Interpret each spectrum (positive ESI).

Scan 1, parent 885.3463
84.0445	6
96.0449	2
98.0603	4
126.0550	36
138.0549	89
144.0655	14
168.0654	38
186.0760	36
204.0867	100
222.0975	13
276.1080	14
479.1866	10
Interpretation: By mass alone: 144.0655 C6H10NO3+, 126.0550 C6H8NO2+, 84.0445 C4H6NO+. Elutes at 2.2 min.

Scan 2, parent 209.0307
58.0651	1
60.0807	1
71.0492	3
83.0491	1
84.9599	2
93.0086	1
120.0195	3
137.0458	1
139.0500	3
149.0600	3
150.0632	9
163.0462	1
164.0088	1
164.0705	1
165.0607	4
180.0512	2
181.0353	32	C6H5N4O3+ loss of CO
181.0538	11
182.0196	11	C6H4N3O4+ loss of HCN
191.0195	1
191.0821	3
209.0303	100	C7H5N4O4+ (precursor)
Interpretation: Ion C7H5N4O4+, likely [M+H]+ of C7H4N4O4; structure open. This scan alone may not settle the call. Elutes at 2.2 min.
Possible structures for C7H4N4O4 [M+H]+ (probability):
2,4-dihydroxy-6-pteridinecarboxylic acid, O=C(O)c1cnc2[nH]c(=O)[nH]c(=O)c2n1, p=0.37
2,4-dioxo-1H-pteridine-7-carboxylic acid, O=C(O)c1cnc2c(=O)[nH]c(=O)[nH]c2n1, p=0.19
4,7-dioxo-3,8-dihydropteridine-6-carboxylic acid, O=C(O)c1nc2c(=O)[nH]cnc2[nH]c1=O, p=0.03
something else, p=0.41

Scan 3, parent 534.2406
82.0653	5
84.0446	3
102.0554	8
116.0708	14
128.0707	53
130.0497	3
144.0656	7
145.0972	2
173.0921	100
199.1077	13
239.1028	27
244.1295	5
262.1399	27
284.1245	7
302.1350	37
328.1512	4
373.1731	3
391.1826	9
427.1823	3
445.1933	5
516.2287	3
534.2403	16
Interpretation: By mass alone: 173.0921 C7H13N2O3+, 144.0656 C6H10NO3+, 128.0707 C6H10NO2+, 116.0708 C5H10NO2+, 102.0554 C4H8NO2+. Elutes at 2.2 min.

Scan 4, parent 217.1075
55.0545	6	C4H7+
83.0492	13	C5H7O+
85.0650	4
89.0599	19	C4H9O2+
100.0760	5
101.0601	13	C5H9O2+
110.0603	5
111.0443	66	C6H7O2+
112.0758	5
125.0599	3
126.0631	4
127.0753	3
128.0707	9
129.0547	19	C6H9O3+ loss of C4H8O2
143.0900	5
155.0703	88	C8H11O3+ loss of C2H6O2
172.0966	4
173.0808	100	C8H13O4+ loss of C2H4O
182.0811	22
199.0951	9
200.0914	19
217.1073	97	C10H17O5+ (precursor)
Interpretation: Tentatively Lactone G (AA-DEG), O=C1CCCCC(=O)OCCOCCO1 or a related isomer (C10H16O5, [M+H]+). Elutes at 2.2 min.
Possible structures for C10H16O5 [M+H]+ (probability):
Lactone G (AA-DEG), O=C1CCCCC(=O)OCCOCCO1, p=0.30
something else, p=0.70

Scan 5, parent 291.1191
84.0445	17	C4H6NO+
102.0552	34	C4H8NO2+
116.0707	63	C5H10NO2+
130.0498	27	C5H8NO3+
144.0655	23	C6H10NO3+
148.0603	100	C5H10NO4+
Interpretation: Tentatively CC(O)C(=O)NC(C)C(=O)NC(CCC(=O)O)C(=O)O or a related isomer (C11H18N2O7, [M+H]+). Class: Carboxylic acids and derivatives. Elutes at 2.3 min.
Possible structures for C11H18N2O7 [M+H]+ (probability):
CC(O)C(=O)NC(C)C(=O)NC(CCC(=O)O)C(=O)O, p=0.69
something else, p=0.31

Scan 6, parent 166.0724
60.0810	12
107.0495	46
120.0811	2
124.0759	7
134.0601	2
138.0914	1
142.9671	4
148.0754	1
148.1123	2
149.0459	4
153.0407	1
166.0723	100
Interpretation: Ion formula probably C6H8N5O+. This scan alone may not settle the call. Elutes at 2.3 min.

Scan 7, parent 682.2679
96.0446	5	C5H6NO+
98.0603	4	C5H8NO+
126.0551	36	C6H8NO2+
138.0550	100	C7H8NO2+
144.0657	16	C6H10NO3+
168.0656	42	C8H10NO3+
186.0761	40	C8H12NO4+
204.0868	93	C8H14NO5+
222.0979	10	C8H16NO6+
276.1082	22	C11H18NO7+
479.1872	13	C19H31N2O12+
682.2643	3	C27H44N3O17+ (precursor)
Interpretation: Tentatively CC(=O)NC1C(O)OC(CO)C(OC2OC(CO)C(OC3OC(CO)C(O)C(O)C3NC(C)=O)C(OC(C)C(=O)O)C2NC(C)=O)C1O (C27H45N3O18, [M+H-H2O]+). Class: Organooxygen compounds. Elutes at 2.3 min.
Possible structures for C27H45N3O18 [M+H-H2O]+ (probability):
CC(=O)NC1C(O)OC(CO)C(OC2OC(CO)C(OC3OC(CO)C(O)C(O)C3NC(C)=O)C(OC(C)C(=O)O)C2NC(C)=O)C1O, p=0.50
something else, p=0.50

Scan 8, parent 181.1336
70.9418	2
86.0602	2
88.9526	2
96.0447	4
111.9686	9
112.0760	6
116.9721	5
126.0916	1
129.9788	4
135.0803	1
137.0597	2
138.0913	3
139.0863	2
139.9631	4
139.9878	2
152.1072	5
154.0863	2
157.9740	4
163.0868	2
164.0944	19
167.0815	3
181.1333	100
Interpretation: Ion formula probably C10H17N2O+. Elutes at 2.3 min.

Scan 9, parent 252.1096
58.0653	5	C3H8N+
59.0493	4	C3H7O+
60.0809	6	C3H10N+
85.0285	4	C4H5O2+
87.0444	3
101.0601	3
104.1074	9
107.0855	3
119.0857	8
121.1014	6
126.0911	5	C7H12NO+
136.0617	100	C5H6N5+
144.9615	5
147.0806	14
149.0964	3
153.0908	3
175.0755	8
180.0515	3
193.0857	43	C9H11N3O2+•
206.1176	14
222.1564	5
234.1124	33
Interpretation: Ion formula probably C10H14N5O3+. Elutes at 2.3 min.
Possible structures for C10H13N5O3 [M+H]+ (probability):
cordycepin, Nc1ncnc2c1ncn2C1OC(CO)CC1O, p=0.08
Oxetanocin A, Nc1ncnc2c1ncn2C1OC(CO)C1CO, p=0.04
something else, p=0.88

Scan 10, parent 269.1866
60.0810	2	C3H10N+
98.0604	10	C5H8NO+
110.0604	16	C6H8NO+
136.0757	1
136.1119	1
137.0458	37
138.1155	1
164.1070	22	C10H14NO+
166.1227	5	C10H16NO+
178.1336	2
210.1125	15	C11H16NO3+ loss of C3H9N
227.9949	1
239.1262	3
251.1024	1
251.1754	2	C14H23N2O2+ loss of H2O
269.1861	100	C14H25N2O3+ (precursor)
Interpretation: Composition C14H25N2O3+; not identified further. This scan alone may not settle the call. Elutes at 2.3 min.

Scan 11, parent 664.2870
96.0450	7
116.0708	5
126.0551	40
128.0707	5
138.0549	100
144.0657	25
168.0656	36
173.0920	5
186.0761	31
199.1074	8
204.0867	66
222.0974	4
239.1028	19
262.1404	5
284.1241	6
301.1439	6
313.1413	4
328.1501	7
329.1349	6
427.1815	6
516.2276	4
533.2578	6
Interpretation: Ranked ion formulas (unconfirmed): C35H42N3O10+ (score 0.09, explains 94%). By mass alone: 173.0920 C7H13N2O3+, 144.0657 C6H10NO3+, 126.0551 C6H8NO2+, 116.0708 C5H10NO2+, 96.0450 C5H6NO+. Elutes at 2.4 min.

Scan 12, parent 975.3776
84.0445	5	C4H6NO+
96.0447	5	C5H6NO+
98.0605	4
126.0551	36	C6H8NO2+
138.0549	83	C7H8NO2+
144.0661	11	C6H10NO3+
168.0655	41	C8H10NO3+
186.0760	37	C8H12NO4+
204.0867	100	C8H14NO5+
222.0973	14	C8H16NO6+
269.8363	2
272.1980	2
276.1084	24	C11H18NO7+
294.1187	3
396.2901	2
479.1863	15
539.1112	2
684.6028	2
764.6351	2
926.4123	2
Interpretation: Tentatively CC(=O)NC1C(O)OC(CO)C(OC2OC(CO)C(OC3OC(CO)C(OC4OC(CO)C(O)C(OC(C)C(=O)O)C4NC(C)=O)C(O)C3NC(C)=O)C(OC(C)C(=O)O)C2NC(C)=O)C1O or a related isomer (C38H62N4O25, [M+H]+). Class: Organooxygen compounds. Elutes at 2.4 min.
Possible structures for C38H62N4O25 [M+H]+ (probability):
CC(=O)NC1C(O)OC(CO)C(OC2OC(CO)C(OC3OC(CO)C(OC4OC(CO)C(O)C(OC(C)C(=O)O)C4NC(C)=O)C(O)C3NC(C)=O)C(OC(C)C(=O)O)C2NC(C)=O)C1O, p=0.25
opyranose, CC(=O)NC1C(OC2C(CO)OC(OC3C(CO)OC(OC4C(CO)OC(O)C(NC(C)=O)C4OC(C)C(=O)O)C(NC(C)=O)C3O)C(NC(C)=O)C2OC(C)C(=O)O)OC(CO)C(O)C1O, p=0.20
CC(=O)NC1C(O)OC(CO)C(OC2OC(CO)C(OC3OC(CO)C(OC4OC(CO)C(O)C(OC(=O)C(C)O)C4NC(C)=O)C(O)C3NC(C)=O)C(OC(=O)C(C)O)C2NC(C)=O)C1O, p=0.09
something else, p=0.46

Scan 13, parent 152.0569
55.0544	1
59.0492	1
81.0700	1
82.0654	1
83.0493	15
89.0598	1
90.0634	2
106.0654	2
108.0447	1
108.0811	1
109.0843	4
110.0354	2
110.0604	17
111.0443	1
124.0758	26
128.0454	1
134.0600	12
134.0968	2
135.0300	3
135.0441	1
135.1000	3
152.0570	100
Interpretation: Composition C5H6N5O+; not identified further. Elutes at 2.4 min.

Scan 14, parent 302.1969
57.0702	2
84.0810	2
85.0650	4	C5H9O+
102.0918	2
123.1170	3	C9H15+
145.0496	10	C6H9O4+ from *CCOC(=O)CCC(=O)O
162.0761	20	C6H12NO4+
202.1072	62	C9H16NO4+
246.1340	2
302.1965	100	C15H28NO5+ (precursor)
Interpretation: [M+H]+ of C15H27NO5, probably CC1(C)CC(O)CC(C)(C)N1CCOC(=O)CCC(=O)O. Elutes at 2.4 min.
Possible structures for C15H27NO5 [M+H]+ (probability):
CC1(C)CC(O)CC(C)(C)N1CCOC(=O)CCC(=O)O, p=0.73
something else, p=0.27

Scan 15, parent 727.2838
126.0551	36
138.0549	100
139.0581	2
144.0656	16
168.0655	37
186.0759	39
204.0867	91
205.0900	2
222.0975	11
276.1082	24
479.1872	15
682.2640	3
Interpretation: By mass alone: 144.0656 C6H10NO3+, 126.0551 C6H8NO2+. Elutes at 2.4 min.

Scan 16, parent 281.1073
71.0494	2
81.0448	4	C4H5N2+
83.0496	2
84.0810	13	C5H10N+
86.0602	2
122.0715	16	C6H8N3+
123.0792	54	C6H9N3+•
125.1074	3	C7H13N2+
126.0912	2
128.1071	3	C7H14NO+
137.0465	2
164.0471	13
165.0772	5	C7H9N4O+
168.0656	2
182.0812	2
205.1343	2
223.1444	36
223.1652	3
249.1245	2
263.1023	3
263.1395	2
281.1075	100	C12H17N4O2S+ (precursor)
Interpretation: Ion formula probably C12H17N4O2S+. Elutes at 2.4 min.
Possible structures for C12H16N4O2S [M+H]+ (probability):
Cc1ncc(Cn2c(C)c(CCO)sc2=O)c(N)n1, p=0.18
something else, p=0.82

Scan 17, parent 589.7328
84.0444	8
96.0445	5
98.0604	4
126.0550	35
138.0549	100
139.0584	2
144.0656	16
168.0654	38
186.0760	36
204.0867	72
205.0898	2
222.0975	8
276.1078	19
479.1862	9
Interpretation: By mass alone: 144.0656 C6H10NO3+, 84.0444 C4H6NO+. Elutes at 2.5 min.

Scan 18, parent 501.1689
66.9050	1
126.0554	1	C6H8NO2+
138.0551	3	C7H8NO2+
168.0661	1	C8H10NO3+
208.0577	6	C8H11NNaO4+
226.0685	15	C8H13NNaO5+
244.0789	4	C8H15NNaO6+
298.0895	15	C11H17NNaO7+
351.1151	2	C14H20N2NaO7+
388.2366	1
411.1394	4
429.1471	25	C16H26N2NaO10+ loss of C3H4O2
464.7684	1
501.1685	100	C19H30N2NaO12+ (precursor)
Interpretation: [M+Na]+ of C19H30N2O12, probably (NAG)(anNAM)-None, CC(=O)NC1C(OC2C3COC(O3)C(NC(C)=O)C2OC(C)C(=O)O)OC(CO)C(O)C1O. Elutes at 2.5 min.
Possible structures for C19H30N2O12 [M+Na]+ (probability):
(NAG)(anNAM)-None, CC(=O)NC1C(OC2C3COC(O3)C(NC(C)=O)C2OC(C)C(=O)O)OC(CO)C(O)C1O, p=0.77
something else, p=0.23

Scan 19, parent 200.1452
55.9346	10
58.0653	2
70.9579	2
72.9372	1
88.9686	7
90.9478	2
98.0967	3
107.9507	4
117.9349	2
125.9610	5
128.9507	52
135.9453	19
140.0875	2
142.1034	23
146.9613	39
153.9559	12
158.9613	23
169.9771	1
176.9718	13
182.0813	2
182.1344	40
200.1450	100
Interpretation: Mass differences fit H2O to 182.1344. By mass alone: 98.0967 C6H12N+. Elutes at 2.5 min.

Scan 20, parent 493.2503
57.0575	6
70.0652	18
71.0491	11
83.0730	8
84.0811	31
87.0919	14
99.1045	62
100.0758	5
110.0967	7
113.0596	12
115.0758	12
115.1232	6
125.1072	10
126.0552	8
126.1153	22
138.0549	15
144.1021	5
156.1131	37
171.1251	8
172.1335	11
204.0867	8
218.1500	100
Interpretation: By mass alone: 172.1335 C9H18NO2+, 156.1131 C7H14N3O+, 144.1021 C7H14NO2+, 126.0552 C6H8NO2+, 125.1072 C7H13N2+, 115.1232 C6H15N2+, 115.0758 C6H11O2+, 110.0967 C7H12N+, 100.0758 C5H10NO+, 87.0919 C4H11N2+, 84.0811 C5H10N+, 70.0652 C4H8N+. Commonly read as 84.0811 (lysine or pipecolate immonium), 70.0652 (proline immonium), though other structures fit. Elutes at 2.5 min.

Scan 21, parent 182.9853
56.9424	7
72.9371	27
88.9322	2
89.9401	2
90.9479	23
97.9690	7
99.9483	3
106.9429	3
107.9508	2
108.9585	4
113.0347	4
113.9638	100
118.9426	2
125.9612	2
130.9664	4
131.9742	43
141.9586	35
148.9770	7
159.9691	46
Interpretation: Reads as inorganic or metal-containing ion. Elutes at 2.5 min.

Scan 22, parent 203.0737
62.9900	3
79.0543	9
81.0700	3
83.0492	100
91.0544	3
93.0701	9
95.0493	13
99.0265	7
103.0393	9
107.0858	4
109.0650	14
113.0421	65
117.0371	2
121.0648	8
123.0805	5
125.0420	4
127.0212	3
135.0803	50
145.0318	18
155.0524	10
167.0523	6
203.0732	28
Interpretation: Ranked ion formulas (unconfirmed): C9H15O3S+ (score 0.89, explains 100%). Under C9H15O3S+: fragments: 167.0523 C9H11OS+, 155.0524 C8H11OS+, 145.0318 C6H9O2S+, 135.0803 C9H11O+, 125.0420 C7H9S+, 123.0805 C8H11O+, 121.0648 C8H9O+, 113.0421 C6H9S+, 109.0650 C7H9O+, 107.0858 C8H11+, 103.0393 C4H7O3+, 99.0265 C5H7S+, 95.0493 C6H7O+, 93.0701 C7H9+, 83.0492 C5H7O+, 79.0543 C6H7+. Elutes at 2.5 min.

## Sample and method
Species named by the depositors: Cyanobacteria
Instrument: Q Exactive
Preparation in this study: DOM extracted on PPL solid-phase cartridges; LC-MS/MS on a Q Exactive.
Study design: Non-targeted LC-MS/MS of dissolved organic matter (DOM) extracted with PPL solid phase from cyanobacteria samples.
Extract: PPL solid phase extraction
Material: dissolved organic matter PPL extract
Dataset: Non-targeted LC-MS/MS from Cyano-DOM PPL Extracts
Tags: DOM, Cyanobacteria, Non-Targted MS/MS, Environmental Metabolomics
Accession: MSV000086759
